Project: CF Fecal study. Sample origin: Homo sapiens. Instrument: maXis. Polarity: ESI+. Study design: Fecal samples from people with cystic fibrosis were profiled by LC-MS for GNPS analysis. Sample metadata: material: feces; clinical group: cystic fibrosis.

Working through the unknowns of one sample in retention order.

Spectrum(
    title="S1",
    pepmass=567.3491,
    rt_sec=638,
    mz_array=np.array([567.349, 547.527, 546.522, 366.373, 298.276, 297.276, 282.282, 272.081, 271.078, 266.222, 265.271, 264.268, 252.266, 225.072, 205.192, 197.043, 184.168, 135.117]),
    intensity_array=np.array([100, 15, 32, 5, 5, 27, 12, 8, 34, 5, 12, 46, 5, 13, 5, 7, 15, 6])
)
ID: Fragments with one fitting formula: 135.117 C10H15+.

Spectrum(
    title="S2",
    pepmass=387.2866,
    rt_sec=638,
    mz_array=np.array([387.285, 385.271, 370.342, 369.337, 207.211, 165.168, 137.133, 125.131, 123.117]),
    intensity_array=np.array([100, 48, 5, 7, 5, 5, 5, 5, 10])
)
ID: Best ion formula, uncertain: C23H40NaO3+.

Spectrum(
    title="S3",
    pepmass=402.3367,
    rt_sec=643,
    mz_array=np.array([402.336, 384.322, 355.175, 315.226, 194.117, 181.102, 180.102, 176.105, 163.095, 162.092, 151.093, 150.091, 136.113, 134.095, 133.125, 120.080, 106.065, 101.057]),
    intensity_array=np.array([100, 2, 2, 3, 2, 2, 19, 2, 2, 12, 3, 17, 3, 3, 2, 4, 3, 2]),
    ann=["C26H44NO2+ precursor", "", "", "", "C11H16NO2+", "", "C10H14NO2+", "", "", "C10H12NO+", "", "C9H12NO+", "", "", "", "C8H10N+", "C7H8N+", ""]
)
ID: Ion C26H44NO2+, likely [M+H]+ of C26H43NO2; structure open. Confidence 0.71.
